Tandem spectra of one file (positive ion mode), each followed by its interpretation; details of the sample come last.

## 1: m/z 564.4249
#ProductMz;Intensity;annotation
107.0856;67;C8H11+
121.1011;72;
133.1028;57;
135.1161;62;
149.1325;177;
159.1172;61;C12H15+
195.1404;97;
261.2184;170;
269.1728;955;
270.1758;88;
335.2564;999;C21H35O3+
336.2576;130;
529.3872;834;C33H53O5+ (loss of H2O + NH3)
530.3904;190;
Result: Tentative composition C33H58NO6+. Retention 13.3 min.

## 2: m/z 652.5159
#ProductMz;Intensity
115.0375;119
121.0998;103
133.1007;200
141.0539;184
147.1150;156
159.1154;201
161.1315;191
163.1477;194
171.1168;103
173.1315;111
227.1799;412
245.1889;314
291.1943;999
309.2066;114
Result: By mass alone: 173.1315 C13H17+, 171.1168 C13H15+, 163.1477 C12H19+. Formula: undetermined. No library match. Retention 14.1 min.

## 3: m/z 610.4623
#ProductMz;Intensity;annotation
119.0851;555;C9H11+
121.1006;529;
133.1007;625;
135.1162;715;
145.1007;999;C11H13+
157.1009;630;C12H13+
159.1163;487;C12H15+
173.1314;515;C13H17+
175.1479;977;C13H19+
180.1380;486;C11H18NO+
187.1478;470;C14H19+
197.1317;524;C15H17+
201.1632;494;C15H21+
223.1474;496;C17H19+
Result: Tentative composition C42H60NO2+. Retention 14.3 min.

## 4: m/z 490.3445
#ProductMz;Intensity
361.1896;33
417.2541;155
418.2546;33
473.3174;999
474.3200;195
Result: Losses from the precursor: NH3 to 473.3174. Candidate ion formulas, none certain: C30H49ClNO2+ 0.14. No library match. Retention 14.6 min.

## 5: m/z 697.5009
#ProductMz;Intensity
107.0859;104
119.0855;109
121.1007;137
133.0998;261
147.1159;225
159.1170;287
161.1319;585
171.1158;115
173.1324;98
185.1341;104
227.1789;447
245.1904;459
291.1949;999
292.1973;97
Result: By mass alone: 173.1324 C13H17+, 171.1158 C13H15+, 159.1170 C12H15+, 147.1159 C11H15+, 119.0855 C9H11+, 107.0859 C8H11+. Candidate ion formulas, none certain: C41H70NaO7+ 0.21; C43H69O7+ 0.10. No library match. Retention 14.6 min.

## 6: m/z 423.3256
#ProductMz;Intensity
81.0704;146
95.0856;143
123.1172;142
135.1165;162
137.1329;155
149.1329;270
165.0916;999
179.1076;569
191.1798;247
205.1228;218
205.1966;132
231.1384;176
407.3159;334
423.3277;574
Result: By mass alone: 95.0856 C7H11+. Formula: undetermined. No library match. Retention 13.8 min.

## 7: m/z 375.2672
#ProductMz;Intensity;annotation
93.0700;589;C7H9+
105.0693;393;C8H9+
107.0856;385;C8H11+
119.0853;663;C9H11+
121.1006;949;
131.0859;548;C10H11+
133.1005;439;
145.1004;999;C11H13+
147.1168;518;C11H15+
157.1009;737;C12H13+
159.1163;703;C12H15+
169.1008;404;C13H13+
173.1317;439;C13H17+
375.2693;635;precursor
Result: Tentative composition C27H35O+. Retention 13.6 min.
Structure candidates, most likely first: 3-hydroxy-10'-apo-alpha-carotenal, CC(C=CC=O)=CC=CC=C(C)C=CC=C(C)C=CC1C(C)=CC(O)CC1(C)C as [M+H-H2O]+ 13%; CC(C=CC=O)=CC=CC=C(C)C=CC=C(C)C=CC1C(C)=CC=CC1(C)C as [M+H]+ (in silico) 9%; other 78%

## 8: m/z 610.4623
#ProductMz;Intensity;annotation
109.1006;309;C8H13+
119.0852;495;C9H11+
121.1008;378;
133.1006;531;
135.1163;709;
145.1006;611;C11H13+
159.1166;383;C12H15+
173.1315;388;C13H17+
175.1473;999;C13H19+
187.1480;677;C14H19+
197.1319;322;C15H17+
201.1629;577;C15H21+
267.2100;409;C20H27+
551.4210;393;
Result: Tentative composition C42H60NO2+. Retention 14.1 min.

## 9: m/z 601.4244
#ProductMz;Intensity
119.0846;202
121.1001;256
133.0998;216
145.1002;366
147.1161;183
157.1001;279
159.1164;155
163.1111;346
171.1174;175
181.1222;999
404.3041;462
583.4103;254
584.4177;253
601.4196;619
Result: By mass alone: 163.1111 C11H15O+, 159.1164 C12H15+, 147.1161 C11H15+, 145.1002 C11H13+, 119.0846 C9H11+. Formula: undetermined. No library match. Retention 13.5 min.

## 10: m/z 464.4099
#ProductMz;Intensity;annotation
79.0551;12;
111.1162;14;
137.1331;21;
165.0911;999;C10H13O2+
165.1312;21;
166.0964;67;
393.3539;19;
411.3629;106;C29H47O+ (loss of 2 H2O + NH3)
412.3606;21;
429.3723;230;C29H49O2+ (loss of H2O + NH3)
430.3748;41;
447.3625;22;
447.3863;21;
464.4116;54;precursor
Result: Tentative composition C29H54NO3+. Retention 13.4 min.
Structure candidates for C29H50O3 [M+NH4]+, most likely first: Cc1c(C)c2c(c(C)c1O)CCC(C)(CCCC(C)CCCC(C)CCCC(C)(C)O)O2 25%; 13-hydroxy-alpha-tocopherol, Cc1c(C)c2c(c(C)c1O)CCC(C)(CCCC(C)CCCC(C)CCCC(C)CO)O2 9%; Tocopherylquinone, CC1=C(C)C(=O)C(CCC(C)(O)CCCC(C)CCCC(C)CCCC(C)C)=C(C)C1=O 8%; Cc1c(C)c2c(c(C)c1O)CCC(C)(CCCC(C)CCCC(C)CCC(O)C(C)C)O2 5%; Cc1c(C)c(O)c(C=CC(C)CCCC(C)CCCC(C)CCCC(C)(C)O)c(C)c1O 4%; other 49%

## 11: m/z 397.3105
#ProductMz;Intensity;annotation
95.0845;250;C7H11+
105.0689;197;C8H9+
107.0840;116;
109.1003;343;C8H13+
119.0868;132;
121.0999;286;
133.0984;181;
135.1178;303;
147.1159;366;C11H15+
161.1319;185;
177.1256;135;
195.1372;141;C12H19O2+
203.1794;999;C15H23+
397.3102;159;precursor
Result: [M+H]+ of C27H40O2; a weak lead is delta-Tocotrienol, CC(C)=CCCC(C)=CCCC(C)=CCCC1(C)CCc2cc(O)cc(C)c2O1 or something close to it. This scan alone may not settle the call. Retention 13.3 min.
Structure candidates for C27H40O2 [M+H]+, most likely first: delta-Tocotrienol, CC(C)=CCCC(C)=CCCC(C)=CCCC1(C)CCc2cc(O)cc(C)c2O1 40%; CC(C)=CCCC(C)=CCCC(C)=CCC1(C)CCc2c(C)c(O)cc(C)c2O1 6%; CC(C)=CCCC(C)=CCCC(C)=CCCC1(C)CCc2c(ccc(O)c2C)O1 4%; other 50%

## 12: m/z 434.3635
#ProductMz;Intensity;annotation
85.0650;180;C5H9O+
95.0861;11;
111.0798;73;C7H11O+
205.1947;36;
211.1318;10;
417.3353;999;C27H45O3+ (loss of NH3)
418.3395;243;
434.3624;495;precursor
Result: Tentative composition C27H48NO3+. Retention 13.4 min.

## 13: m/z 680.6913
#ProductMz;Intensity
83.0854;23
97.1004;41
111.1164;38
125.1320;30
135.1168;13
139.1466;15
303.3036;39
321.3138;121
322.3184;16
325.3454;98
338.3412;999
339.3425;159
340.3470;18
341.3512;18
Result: Candidate ion formulas, none certain: C44H90NO3+ 0.87. Under C44H90NO3+: fragment formulas: 338.3412 C22H44NO+, 325.3454 C22H45O+, 321.3138 C22H41O+, 97.1004 C7H13+. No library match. Retention 14.2 min.

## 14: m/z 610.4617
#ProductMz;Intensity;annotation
109.1016;273;C8H13+
119.0851;412;C9H11+
121.1006;384;
133.1008;549;
135.1166;737;
145.1014;747;C11H13+
157.1012;310;C12H13+
159.1169;465;C12H15+
173.1326;356;C13H17+
175.1478;999;C13H19+
187.1481;717;C14H19+
197.1321;326;C15H17+
201.1641;535;C15H21+
267.2106;347;C20H27+
Result: Tentative composition C42H60NO2+. Retention 14.0 min.

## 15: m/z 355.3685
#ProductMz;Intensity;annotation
83.0856;42;C6H11+
97.1010;52;C7H13+
109.1003;31;
111.1158;38;
114.0911;34;
128.1060;31;
135.1162;36;
142.1214;31;
149.1319;31;
303.3040;108;
321.3141;203;
322.3172;33;
338.3415;999;C22H44NO+ (loss of NH3)
339.3442;170;
Result: Tentative composition C22H47N2O+. Retention 14.2 min.

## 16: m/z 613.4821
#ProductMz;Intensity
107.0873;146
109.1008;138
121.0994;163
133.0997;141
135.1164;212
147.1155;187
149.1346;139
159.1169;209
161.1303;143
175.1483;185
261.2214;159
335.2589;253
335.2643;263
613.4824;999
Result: Ion formula C39H65O5+; adduct and structure open. Retention 14.0 min.

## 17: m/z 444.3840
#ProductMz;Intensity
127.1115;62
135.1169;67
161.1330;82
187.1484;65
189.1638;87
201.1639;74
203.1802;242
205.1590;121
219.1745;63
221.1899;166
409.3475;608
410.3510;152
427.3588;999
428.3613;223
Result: C29H50NO2+; most likely C29H46O2 as [M+NH4]+. No structure assigned. Retention 13.8 min.

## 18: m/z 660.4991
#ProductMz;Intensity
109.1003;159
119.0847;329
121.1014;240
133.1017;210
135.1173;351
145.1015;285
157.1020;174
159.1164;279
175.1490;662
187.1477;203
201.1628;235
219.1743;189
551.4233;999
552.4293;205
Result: By mass alone: 159.1164 C12H15+, 145.1015 C11H13+, 119.0847 C9H11+, 109.1003 C8H13+. Formula: undetermined. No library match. Retention 13.8 min.

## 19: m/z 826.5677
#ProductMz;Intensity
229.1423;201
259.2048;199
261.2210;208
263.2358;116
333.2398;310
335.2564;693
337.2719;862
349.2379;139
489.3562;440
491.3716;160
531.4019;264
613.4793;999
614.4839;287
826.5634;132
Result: Formula: undetermined. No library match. Retention 13.3 min.

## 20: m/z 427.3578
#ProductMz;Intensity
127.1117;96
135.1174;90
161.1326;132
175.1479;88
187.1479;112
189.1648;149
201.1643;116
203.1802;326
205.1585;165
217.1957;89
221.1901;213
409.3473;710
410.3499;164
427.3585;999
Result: C29H47O2+; most likely C29H46O2 as [M+H]+. No structure assigned. Retention 13.8 min.

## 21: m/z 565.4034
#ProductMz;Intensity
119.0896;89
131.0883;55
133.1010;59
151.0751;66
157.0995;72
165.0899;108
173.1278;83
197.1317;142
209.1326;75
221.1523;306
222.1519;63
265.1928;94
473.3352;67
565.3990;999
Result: By mass alone: 173.1278 C8H17N2O2+. Candidate ion formulas, none certain: C32H57N2O4S+ 0.13. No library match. Retention 13.5 min.

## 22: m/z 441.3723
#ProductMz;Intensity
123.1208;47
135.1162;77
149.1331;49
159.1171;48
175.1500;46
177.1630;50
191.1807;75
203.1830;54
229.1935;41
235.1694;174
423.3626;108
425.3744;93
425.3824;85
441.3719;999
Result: Ion formula C30H49O2+; adduct and structure open. This scan alone may not settle the call. Retention 13.4 min.

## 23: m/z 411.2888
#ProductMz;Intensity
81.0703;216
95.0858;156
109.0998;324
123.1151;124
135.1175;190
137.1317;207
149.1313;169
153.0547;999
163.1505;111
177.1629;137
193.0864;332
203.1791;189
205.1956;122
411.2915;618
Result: By mass alone: 153.0547 C8H9O3+, 137.1317 C10H17+, 95.0858 C7H11+, 81.0703 C6H9+. Formula: undetermined. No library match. Retention 13.3 min.

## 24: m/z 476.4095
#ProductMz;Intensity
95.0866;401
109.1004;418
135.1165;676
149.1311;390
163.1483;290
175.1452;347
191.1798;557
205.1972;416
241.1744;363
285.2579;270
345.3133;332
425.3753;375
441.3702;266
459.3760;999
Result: Ion formula C30H54NO3+; adduct and structure open. Retention 14.2 min.

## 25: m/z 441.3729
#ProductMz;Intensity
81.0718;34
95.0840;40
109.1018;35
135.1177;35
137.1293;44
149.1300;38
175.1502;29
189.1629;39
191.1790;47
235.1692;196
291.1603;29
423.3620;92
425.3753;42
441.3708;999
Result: Ion formula C30H49O2+; adduct and structure open. This scan alone may not settle the call. Retention 13.4 min.

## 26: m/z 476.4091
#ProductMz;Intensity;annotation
81.0707;468;
95.0855;683;C7H11+
107.0848;440;C8H11+
109.1006;860;C8H13+
123.1164;530;
135.1169;685;
137.1320;628;C10H17+
147.1167;511;C11H15+
149.1315;574;
161.1320;487;
175.1467;533;C13H19+
177.1629;462;C13H21+
407.3654;517;
425.3761;999;
Result: C30H54NO3+; most likely C30H50O3 as [M+NH4]+. No structure assigned. Retention 13.5 min.

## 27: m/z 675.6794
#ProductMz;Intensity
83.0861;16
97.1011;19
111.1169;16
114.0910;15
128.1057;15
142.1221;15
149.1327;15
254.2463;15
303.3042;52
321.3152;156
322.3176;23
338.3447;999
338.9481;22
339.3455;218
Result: Ion formula C44H87N2O2+; adduct and structure open. Retention 14.2 min.

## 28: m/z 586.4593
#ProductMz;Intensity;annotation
95.0851;229;C7H11+
109.1009;275;C8H13+
119.0855;495;C9H11+
121.1001;402;
133.1005;351;
135.1163;534;
145.1010;622;C11H13+
157.1017;276;C12H13+
159.1164;415;C12H15+
173.1319;343;C13H17+
175.1478;999;C13H19+
201.1621;386;
219.1747;290;C15H23O+
551.4221;892;C40H55O+ (loss of H2O + NH3)
Result: Tentative composition C40H60NO2+. This ion alone may not settle the call. Retention 14.5 min.

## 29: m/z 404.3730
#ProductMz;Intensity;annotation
95.0853;63;C7H11+
97.1021;55;
109.1003;73;C8H13+
111.1166;43;C8H15+
123.1153;46;
137.1319;57;C10H17+
277.2891;51;C20H37+
295.2981;605;C20H39O+
296.3025;105;
313.3096;79;C20H41O2+ (loss of C3H9NO2)
369.3353;999;C23H45O3+ (loss of H2O + NH3)
370.3385;167;
387.3445;289;C23H47O4+ (loss of NH3)
388.3484;52;
Result: A weak lead: MG 20:0, C23H46O4, [M+NH4]+. Retention 14.1 min.

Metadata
Sample origin: Euphorbia hirta
Acquired on: Maxis II q-TOF
Preparation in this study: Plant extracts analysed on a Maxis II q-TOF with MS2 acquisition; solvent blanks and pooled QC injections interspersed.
Title: Various plant parts
